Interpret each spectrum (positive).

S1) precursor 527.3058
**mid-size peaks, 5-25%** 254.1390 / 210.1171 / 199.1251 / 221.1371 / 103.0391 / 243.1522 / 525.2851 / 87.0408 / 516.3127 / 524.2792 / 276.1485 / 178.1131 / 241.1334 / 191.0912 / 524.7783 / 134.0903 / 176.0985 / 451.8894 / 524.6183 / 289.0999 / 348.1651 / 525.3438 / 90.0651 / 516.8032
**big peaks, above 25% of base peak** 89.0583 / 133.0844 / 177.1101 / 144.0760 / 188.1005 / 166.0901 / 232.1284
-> Ion formula probably C24H47O12+. This scan alone may not settle the call. Confidence 0.72. It comes off at 3.5 min.
Peaks: 89.0583: C4H9O2+; 133.0844: C6H13O3+; 177.1101: C8H17O4+; 221.1371: C10H21O5+

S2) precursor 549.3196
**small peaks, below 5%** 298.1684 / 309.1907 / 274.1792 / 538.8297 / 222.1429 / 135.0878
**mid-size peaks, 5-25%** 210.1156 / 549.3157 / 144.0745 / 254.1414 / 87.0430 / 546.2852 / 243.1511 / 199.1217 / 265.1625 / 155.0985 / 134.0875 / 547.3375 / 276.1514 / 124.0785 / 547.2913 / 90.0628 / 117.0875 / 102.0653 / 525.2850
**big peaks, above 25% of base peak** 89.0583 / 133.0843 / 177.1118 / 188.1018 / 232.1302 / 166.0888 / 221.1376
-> Fragments with one fitting formula: 144.0745 C5H10N3O2+, 89.0583 C4H9O2+, 87.0430 C4H7O2+. Commonly read as 89.0583 (polyethylene glycol unit), though other structures fit. It comes off at 3.5 min.

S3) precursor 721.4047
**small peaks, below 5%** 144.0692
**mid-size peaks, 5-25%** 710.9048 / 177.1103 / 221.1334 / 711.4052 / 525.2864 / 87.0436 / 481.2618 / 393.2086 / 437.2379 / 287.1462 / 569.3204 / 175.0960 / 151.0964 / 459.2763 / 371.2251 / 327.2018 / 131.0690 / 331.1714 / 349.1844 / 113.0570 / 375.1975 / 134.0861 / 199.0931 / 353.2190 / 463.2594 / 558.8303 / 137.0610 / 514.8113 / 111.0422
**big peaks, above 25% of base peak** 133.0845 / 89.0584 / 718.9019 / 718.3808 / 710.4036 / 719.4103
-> Fragments with one fitting formula: 89.0584 C4H9O2+, 87.0436 C4H7O2+. Commonly read as 89.0584 (polyethylene glycol unit), though other structures fit. It comes off at 3.5 min.

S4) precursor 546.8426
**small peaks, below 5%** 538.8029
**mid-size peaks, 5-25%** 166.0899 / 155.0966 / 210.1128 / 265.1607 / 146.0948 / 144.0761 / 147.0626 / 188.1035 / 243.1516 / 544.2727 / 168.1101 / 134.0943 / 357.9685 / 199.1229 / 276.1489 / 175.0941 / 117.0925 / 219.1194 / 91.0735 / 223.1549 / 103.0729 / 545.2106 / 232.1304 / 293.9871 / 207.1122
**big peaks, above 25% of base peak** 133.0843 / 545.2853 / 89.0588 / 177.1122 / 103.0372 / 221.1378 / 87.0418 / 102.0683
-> Fragments with one fitting formula: 146.0948 C10H12N+, 103.0372 C4H7O3+, 89.0588 C4H9O2+. Commonly read as 89.0588 (polyethylene glycol unit), though other structures fit. It comes off at 3.5 min.

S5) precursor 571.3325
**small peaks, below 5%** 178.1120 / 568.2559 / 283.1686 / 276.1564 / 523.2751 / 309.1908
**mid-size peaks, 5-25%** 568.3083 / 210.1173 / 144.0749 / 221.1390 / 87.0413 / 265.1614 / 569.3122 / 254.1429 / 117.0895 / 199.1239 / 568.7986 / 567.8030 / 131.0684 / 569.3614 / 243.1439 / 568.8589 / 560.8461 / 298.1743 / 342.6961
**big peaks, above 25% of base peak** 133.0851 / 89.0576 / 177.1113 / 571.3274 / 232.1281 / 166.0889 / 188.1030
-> Fragments with one fitting formula: 144.0749 C5H10N3O2+, 133.0851 C6H13O3+. Commonly read as 133.0851 (polyethylene glycol unit), though other structures fit. It comes off at 3.6 min.

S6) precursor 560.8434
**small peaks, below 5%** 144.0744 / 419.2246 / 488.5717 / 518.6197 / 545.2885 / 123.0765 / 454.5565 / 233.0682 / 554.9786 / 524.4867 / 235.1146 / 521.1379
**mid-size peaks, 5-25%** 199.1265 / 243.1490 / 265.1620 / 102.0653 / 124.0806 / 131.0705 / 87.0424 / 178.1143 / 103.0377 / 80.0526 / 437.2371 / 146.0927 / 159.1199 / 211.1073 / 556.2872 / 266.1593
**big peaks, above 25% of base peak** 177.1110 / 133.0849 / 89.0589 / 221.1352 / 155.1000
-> Fragments with one fitting formula: 103.0377 C4H7O3+, 89.0589 C4H9O2+, 87.0424 C4H7O2+. Commonly read as 89.0589 (polyethylene glycol unit), though other structures fit. It comes off at 3.6 min.

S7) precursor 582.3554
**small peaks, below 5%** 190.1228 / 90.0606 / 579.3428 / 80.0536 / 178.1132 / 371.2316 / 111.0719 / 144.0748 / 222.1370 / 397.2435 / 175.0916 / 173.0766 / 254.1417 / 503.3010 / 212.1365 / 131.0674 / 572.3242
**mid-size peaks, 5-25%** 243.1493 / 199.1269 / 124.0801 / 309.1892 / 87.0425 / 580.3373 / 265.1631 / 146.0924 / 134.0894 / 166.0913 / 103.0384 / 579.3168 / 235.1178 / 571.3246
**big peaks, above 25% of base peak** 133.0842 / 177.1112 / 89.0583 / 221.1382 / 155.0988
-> Fragments with one fitting formula: 103.0384 C4H7O3+, 89.0583 C4H9O2+, 87.0425 C4H7O2+. Commonly read as 89.0583 (polyethylene glycol unit), though other structures fit. It comes off at 3.6 min.

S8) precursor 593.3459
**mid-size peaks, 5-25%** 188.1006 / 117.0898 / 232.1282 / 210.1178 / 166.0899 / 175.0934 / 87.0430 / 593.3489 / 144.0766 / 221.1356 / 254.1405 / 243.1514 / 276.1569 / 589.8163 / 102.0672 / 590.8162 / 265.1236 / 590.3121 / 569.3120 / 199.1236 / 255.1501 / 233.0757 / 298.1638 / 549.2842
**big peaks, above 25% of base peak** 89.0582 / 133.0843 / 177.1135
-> Fragments with one fitting formula: 89.0582 C4H9O2+, 87.0430 C4H7O2+. Commonly read as 89.0582 (polyethylene glycol unit), though other structures fit. It comes off at 3.6 min.

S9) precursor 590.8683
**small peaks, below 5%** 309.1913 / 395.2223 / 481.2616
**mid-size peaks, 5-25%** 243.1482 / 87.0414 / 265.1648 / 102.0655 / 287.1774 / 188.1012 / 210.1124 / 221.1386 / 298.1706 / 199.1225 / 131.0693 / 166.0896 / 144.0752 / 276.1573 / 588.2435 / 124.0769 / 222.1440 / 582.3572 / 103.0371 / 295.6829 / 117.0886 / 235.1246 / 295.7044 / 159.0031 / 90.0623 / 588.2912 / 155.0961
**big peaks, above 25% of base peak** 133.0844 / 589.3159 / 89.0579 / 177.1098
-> Fragments with one fitting formula: 144.0752 C5H10N3O2+, 131.0693 C6H11O3+, 103.0371 C4H7O3+. It comes off at 3.6 min.

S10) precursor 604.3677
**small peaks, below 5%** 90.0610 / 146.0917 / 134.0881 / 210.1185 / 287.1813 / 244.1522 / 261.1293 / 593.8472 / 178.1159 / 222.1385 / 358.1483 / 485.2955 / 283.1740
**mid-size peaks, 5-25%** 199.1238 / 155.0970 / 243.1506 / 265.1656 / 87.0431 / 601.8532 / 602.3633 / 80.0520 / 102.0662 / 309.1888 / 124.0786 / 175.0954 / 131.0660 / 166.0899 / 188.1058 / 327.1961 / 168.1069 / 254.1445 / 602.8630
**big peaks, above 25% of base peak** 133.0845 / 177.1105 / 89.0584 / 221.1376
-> Ion formula probably C30H54NO11+. This scan alone may not settle the call. Confidence 0.89. It comes off at 3.6 min.
Peaks: 87.0431: C4H7O2+; 89.0584: C4H9O2+; 133.0845: C6H13O3+; 175.0954: C8H15O4+; 177.1105: C8H17O4+; 188.1058: C12H14NO+; 221.1376: C10H21O5+; 265.1656: C15H23NO3+•; 309.1888: C14H29O7+

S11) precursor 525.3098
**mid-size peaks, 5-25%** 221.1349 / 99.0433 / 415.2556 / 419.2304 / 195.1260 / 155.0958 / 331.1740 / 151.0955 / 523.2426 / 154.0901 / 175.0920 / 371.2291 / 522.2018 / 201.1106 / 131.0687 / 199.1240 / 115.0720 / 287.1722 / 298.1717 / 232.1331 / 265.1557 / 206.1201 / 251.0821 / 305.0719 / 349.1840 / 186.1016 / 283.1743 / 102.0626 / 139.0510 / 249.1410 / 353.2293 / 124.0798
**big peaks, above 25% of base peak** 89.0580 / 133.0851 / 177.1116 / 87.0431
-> Fragments with one fitting formula: 133.0851 C6H13O3+, 89.0580 C4H9O2+, 87.0431 C4H7O2+. Commonly read as 133.0851 (polyethylene glycol unit), 89.0580 (polyethylene glycol unit), though other structures fit. It comes off at 3.6 min.

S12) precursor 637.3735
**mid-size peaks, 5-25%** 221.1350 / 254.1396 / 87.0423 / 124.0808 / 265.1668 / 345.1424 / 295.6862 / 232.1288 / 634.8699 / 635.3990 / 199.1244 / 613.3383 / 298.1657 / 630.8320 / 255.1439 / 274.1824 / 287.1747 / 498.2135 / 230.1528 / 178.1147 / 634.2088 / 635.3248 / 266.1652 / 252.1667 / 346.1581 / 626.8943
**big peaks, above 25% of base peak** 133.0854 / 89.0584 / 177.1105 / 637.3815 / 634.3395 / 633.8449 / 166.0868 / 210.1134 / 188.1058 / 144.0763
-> Fragments with one fitting formula: 133.0854 C6H13O3+, 89.0584 C4H9O2+, 87.0423 C4H7O2+. Commonly read as 133.0854 (polyethylene glycol unit), 89.0584 (polyethylene glycol unit), though other structures fit. It comes off at 3.6 min.

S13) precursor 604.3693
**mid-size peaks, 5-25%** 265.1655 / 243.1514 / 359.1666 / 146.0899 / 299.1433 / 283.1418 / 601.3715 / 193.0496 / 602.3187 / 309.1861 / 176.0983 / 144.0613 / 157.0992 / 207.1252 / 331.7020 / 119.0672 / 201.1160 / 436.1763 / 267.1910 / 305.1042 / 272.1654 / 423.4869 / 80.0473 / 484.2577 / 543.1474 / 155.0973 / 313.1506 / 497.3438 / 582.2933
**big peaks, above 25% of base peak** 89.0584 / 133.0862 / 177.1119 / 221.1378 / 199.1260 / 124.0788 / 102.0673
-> Ion formula probably C30H54NO11+. This scan alone may not settle the call. It comes off at 3.6 min.

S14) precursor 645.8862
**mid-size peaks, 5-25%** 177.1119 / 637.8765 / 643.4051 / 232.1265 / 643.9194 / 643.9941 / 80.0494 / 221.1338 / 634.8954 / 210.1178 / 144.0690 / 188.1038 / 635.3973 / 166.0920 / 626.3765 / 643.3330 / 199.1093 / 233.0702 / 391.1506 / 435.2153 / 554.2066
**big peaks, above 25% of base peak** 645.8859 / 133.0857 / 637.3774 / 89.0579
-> Fragments with one fitting formula: 89.0579 C4H9O2+, 80.0494 C5H6N+. Commonly read as 89.0579 (polyethylene glycol unit), though other structures fit. It comes off at 3.6 min.

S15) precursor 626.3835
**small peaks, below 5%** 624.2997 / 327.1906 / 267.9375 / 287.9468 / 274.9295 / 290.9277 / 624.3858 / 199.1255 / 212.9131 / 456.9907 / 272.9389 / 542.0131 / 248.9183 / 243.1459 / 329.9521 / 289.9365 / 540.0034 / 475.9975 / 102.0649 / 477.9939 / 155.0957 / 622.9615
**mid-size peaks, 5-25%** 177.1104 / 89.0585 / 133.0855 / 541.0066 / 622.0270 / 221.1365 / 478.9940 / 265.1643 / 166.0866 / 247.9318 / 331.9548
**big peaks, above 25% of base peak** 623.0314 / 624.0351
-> Fragments with one fitting formula: 133.0855 C6H13O3+, 89.0585 C4H9O2+. Commonly read as 89.0585 (polyethylene glycol unit), though other structures fit. It comes off at 3.7 min.

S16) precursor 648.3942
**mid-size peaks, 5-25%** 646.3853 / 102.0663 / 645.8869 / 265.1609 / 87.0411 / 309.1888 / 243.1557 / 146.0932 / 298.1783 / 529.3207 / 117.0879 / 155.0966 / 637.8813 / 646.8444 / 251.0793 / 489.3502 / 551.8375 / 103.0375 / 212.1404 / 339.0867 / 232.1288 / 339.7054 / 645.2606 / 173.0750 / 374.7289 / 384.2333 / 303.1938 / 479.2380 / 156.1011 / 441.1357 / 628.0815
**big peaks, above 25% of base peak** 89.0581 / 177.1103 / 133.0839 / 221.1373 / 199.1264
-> Ion formula probably C32H58NO12+. This scan alone may not settle the call. Confidence 0.81. It comes off at 3.7 min.
Peaks: 89.0581: C4H9O2+; 103.0375: C4H7O3+; 133.0839: C6H13O3+; 156.1011: C8H14NO2+; 177.1103: C8H17O4+; 212.1404: C15H18N+; 221.1373: C10H21O5+; 243.1557: C13H23O4+; 265.1609: C12H25O6+; 298.1783: C19H24NO2+; 303.1938: C19H27O3+; 309.1888: C14H29O7+; 384.2333: C20H34NO6+; 489.3502: C30H49O5+; 529.3207: C27H47NO9+•

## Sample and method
Sample origin: Homo sapiens
Instrument: maXis
Study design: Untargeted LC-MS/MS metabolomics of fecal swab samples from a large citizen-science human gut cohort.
Clinical group: unhealthy (not otherwise specified)
Material: feces
Extract: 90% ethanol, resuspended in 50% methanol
Data set: AmericanGut3K dataset
Accession: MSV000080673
